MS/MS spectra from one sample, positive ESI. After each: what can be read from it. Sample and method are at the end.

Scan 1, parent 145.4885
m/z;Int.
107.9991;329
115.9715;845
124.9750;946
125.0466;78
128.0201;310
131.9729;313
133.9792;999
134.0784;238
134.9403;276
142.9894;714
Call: Likely inorganic or metal-containing ion. Retention 245 s.

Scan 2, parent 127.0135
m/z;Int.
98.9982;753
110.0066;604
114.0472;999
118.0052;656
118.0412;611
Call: Likely inorganic or metal-containing ion. A better scan would help confirm this. Retention 240 s.

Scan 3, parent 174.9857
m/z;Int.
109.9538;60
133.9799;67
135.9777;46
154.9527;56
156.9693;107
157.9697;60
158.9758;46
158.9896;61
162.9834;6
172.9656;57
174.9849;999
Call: Likely inorganic or metal-containing ion. A better scan would help confirm this. Retention 244 s.

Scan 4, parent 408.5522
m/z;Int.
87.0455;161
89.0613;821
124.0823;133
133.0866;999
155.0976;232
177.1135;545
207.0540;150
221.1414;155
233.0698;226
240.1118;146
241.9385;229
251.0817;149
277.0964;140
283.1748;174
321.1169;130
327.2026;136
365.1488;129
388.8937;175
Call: Low-mass fragments fit 89.0613 C4H9O2+, 87.0455 C4H7O2+. Retention 216 s.

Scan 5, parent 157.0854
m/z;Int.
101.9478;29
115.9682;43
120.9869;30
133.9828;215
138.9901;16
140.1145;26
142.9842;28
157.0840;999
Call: Likely inorganic or metal-containing ion. A better scan would help confirm this. Retention 220 s.

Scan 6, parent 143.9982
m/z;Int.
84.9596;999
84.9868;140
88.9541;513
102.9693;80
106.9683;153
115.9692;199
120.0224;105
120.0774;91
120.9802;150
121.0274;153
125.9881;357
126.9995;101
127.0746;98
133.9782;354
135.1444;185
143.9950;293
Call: Likely inorganic or metal-containing ion. Retention 241 s.

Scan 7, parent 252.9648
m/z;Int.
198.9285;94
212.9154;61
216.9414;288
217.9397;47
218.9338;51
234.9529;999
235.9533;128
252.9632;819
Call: Likely inorganic or metal-containing ion. Retention 240 s.

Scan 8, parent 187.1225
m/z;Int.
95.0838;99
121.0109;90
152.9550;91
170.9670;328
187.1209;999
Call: Tentative composition C10H16N2Na+. This ion alone may not settle the call. Retention 257 s.

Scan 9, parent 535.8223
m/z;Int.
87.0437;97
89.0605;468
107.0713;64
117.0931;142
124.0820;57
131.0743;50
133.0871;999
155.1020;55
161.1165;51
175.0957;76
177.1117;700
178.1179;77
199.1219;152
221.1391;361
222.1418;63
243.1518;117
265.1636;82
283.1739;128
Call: Low-mass fragments fit 89.0605 C4H9O2+, 87.0437 C4H7O2+. Retention 210 s.

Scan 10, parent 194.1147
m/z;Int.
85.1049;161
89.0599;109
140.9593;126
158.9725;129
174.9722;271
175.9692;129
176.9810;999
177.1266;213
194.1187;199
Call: Likely inorganic or metal-containing ion. A better scan would help confirm this. Retention 253 s.

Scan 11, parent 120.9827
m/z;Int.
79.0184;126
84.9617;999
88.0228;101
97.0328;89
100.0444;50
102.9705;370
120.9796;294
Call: Likely inorganic or metal-containing ion. A better scan would help confirm this. Retention 248 s.

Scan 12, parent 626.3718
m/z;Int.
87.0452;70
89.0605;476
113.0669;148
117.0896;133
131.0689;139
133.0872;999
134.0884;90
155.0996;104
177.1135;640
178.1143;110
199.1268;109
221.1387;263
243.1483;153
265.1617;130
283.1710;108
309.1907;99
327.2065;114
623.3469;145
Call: Low-mass fragments fit 89.0605 C4H9O2+, 87.0452 C4H7O2+. Retention 219 s.

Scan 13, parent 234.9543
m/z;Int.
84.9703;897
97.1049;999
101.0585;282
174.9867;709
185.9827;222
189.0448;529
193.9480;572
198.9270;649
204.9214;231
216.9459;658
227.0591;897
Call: Likely inorganic or metal-containing ion. A better scan would help confirm this. Retention 256 s.

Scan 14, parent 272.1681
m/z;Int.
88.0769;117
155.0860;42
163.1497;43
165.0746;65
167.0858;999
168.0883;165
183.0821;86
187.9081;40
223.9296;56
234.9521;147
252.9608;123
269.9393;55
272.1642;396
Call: Likely formula C17H21NO2 ([M+H]+, ion C17H22NO2+). Retention 225 s.
Peak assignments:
272.1642 precursor
183.0821 C13H11O+
167.0858 C13H11+
163.1497 C12H19+
155.0860 C12H11+
88.0769 C4H10NO+
Candidates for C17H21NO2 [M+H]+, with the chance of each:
Diphenhydramine-N-oxide, C[N+](C)([O-])CCOC(c1ccccc1)c1ccccc1 (19%)
something else (81%)

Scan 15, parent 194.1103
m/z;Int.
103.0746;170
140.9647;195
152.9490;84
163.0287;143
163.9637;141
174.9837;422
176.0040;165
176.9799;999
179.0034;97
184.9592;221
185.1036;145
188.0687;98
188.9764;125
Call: Likely inorganic or metal-containing ion. A better scan would help confirm this. Retention 250 s.

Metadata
Organism or sample type: Homo sapiens
Acquired on: maXis
Preparation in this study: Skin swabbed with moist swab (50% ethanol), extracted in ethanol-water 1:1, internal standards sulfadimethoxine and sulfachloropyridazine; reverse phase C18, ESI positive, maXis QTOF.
Extract: ethanol-water 1:1
Material: facial skin swab
Clinical group: healthy
Method: C18 reverse phase, ESI positive, maXis
Study: Shiseido skin samples
Accession: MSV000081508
